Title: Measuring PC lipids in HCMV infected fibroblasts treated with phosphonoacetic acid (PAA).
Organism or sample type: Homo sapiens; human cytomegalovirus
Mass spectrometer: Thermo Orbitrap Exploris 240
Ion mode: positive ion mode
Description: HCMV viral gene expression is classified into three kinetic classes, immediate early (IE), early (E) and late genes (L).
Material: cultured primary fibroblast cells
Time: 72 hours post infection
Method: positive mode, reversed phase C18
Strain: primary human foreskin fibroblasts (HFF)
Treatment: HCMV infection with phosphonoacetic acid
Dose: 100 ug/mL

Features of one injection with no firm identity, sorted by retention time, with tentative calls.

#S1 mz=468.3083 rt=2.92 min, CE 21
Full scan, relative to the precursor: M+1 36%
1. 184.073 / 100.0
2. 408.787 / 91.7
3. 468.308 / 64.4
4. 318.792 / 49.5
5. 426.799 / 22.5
The ion is C22H47NO7P+.

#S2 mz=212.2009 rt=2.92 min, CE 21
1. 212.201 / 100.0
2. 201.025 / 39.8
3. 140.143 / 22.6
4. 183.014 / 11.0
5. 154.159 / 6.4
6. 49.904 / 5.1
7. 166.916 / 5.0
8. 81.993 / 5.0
Best ion formula, uncertain: C13H26NO+.

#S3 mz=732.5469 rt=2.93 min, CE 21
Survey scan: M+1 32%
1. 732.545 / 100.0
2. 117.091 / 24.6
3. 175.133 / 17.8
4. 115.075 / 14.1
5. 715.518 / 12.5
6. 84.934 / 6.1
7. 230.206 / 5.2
Likely PPG (12), CC(O)COC(C)COC(C)COC(C)COC(C)COC(C)COC(C)COC(C)COC(C)COC(C)COC(C)COC(C)CO (C36H74O13, [M+NH4]+). Class: Organooxygen compounds.
Peak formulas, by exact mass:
115.075: C6H11O2+
117.091: C6H13O2+
175.133: C9H19O3+
732.545: precursor
Candidates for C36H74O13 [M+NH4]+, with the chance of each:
PPG (12), CC(O)COC(C)COC(C)COC(C)COC(C)COC(C)COC(C)COC(C)COC(C)COC(C)COC(C)COC(C)CO, p=0.83
other, p=0.17

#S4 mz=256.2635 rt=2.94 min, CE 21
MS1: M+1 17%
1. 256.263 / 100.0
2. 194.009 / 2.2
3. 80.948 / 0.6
The ion is C16H34NO+. A better scan would help confirm this.

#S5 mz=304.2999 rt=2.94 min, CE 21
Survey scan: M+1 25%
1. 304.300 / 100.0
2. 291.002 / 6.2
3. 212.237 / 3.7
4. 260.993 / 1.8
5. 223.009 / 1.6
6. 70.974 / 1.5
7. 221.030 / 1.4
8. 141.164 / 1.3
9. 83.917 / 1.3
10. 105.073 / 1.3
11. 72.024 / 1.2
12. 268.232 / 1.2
Best ion formula, uncertain: C21H38N+.

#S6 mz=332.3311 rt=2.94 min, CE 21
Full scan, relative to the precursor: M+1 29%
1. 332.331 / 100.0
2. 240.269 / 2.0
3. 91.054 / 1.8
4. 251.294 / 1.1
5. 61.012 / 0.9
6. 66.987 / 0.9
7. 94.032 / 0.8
Tentatively Benzyl-dimethyl-tetradecylammonium, CCCCCCCCCCCCCC[N+](C)(C)Cc1ccccc1 or a related isomer (C23H42N, [M]+).

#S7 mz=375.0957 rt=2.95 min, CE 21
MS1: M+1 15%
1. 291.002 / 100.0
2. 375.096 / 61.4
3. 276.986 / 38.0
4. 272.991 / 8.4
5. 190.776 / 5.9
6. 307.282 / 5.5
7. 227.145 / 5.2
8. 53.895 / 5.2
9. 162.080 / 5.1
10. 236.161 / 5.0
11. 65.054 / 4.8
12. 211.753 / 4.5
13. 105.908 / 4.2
Tentative formulas, best first: C20H24BrO2+ (score 0.12, explains 49%). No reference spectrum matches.

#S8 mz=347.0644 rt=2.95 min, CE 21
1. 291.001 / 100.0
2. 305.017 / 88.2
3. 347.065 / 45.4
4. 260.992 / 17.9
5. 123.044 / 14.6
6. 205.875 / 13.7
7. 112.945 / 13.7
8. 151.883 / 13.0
Mass differences fit C3H6 to 305.017, C4H8 to 291.001. No confident formula. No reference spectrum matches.

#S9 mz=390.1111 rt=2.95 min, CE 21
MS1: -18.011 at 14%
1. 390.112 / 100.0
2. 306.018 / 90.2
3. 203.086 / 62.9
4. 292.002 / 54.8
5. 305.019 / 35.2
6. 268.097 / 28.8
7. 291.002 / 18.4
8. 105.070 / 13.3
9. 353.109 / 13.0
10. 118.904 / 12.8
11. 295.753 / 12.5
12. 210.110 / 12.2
Tentative formulas, best first: C18H20N3O5S+ (score 0.09, explains 58%). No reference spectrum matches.

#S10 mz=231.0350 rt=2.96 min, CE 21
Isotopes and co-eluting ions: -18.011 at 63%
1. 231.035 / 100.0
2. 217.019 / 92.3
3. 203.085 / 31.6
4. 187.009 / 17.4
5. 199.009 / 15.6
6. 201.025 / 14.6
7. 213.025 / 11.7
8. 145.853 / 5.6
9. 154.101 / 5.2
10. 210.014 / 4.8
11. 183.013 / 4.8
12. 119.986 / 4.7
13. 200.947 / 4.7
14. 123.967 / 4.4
Likely metal adduct ion.

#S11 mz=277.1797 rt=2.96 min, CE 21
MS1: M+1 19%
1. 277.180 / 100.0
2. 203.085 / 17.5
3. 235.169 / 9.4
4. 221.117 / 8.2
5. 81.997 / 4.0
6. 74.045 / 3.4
Best ion formula, uncertain: C17H25O3+.

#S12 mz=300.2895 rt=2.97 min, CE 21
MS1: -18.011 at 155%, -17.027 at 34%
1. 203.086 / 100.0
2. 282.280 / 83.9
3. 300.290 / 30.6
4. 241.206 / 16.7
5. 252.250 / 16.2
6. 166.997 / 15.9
C18H38NO2+; most likely C18H37NO2 as [M+H]+. No structure assigned. Some main peaks are unassigned, so the spectrum may be mixed.

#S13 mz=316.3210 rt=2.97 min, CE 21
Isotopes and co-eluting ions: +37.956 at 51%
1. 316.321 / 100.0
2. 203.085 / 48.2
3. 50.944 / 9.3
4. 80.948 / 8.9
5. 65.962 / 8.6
Best ion formula, uncertain: C19H42NO2+.

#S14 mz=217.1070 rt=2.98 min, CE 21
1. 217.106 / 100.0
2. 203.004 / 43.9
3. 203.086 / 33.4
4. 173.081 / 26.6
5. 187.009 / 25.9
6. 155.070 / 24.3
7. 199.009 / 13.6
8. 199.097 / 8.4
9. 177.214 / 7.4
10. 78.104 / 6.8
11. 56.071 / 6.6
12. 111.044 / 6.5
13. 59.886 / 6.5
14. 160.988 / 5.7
Best ion formula, uncertain: C10H17O5+. This spectrum alone may not be enough to confirm it. The spectrum may be mixed.

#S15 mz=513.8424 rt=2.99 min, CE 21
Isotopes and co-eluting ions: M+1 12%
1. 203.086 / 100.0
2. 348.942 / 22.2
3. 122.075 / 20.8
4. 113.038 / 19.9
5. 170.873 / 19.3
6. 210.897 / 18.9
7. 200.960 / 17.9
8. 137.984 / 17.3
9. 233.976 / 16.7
Likely inorganic or metal-containing ion. A better scan would help confirm this.

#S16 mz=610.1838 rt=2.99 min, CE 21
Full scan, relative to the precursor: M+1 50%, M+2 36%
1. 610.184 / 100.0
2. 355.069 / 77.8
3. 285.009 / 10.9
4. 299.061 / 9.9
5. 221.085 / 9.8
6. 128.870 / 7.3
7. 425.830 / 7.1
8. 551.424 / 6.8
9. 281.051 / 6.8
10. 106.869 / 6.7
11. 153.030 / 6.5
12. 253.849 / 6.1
Likely siloxane background ion. A better scan would help confirm this.
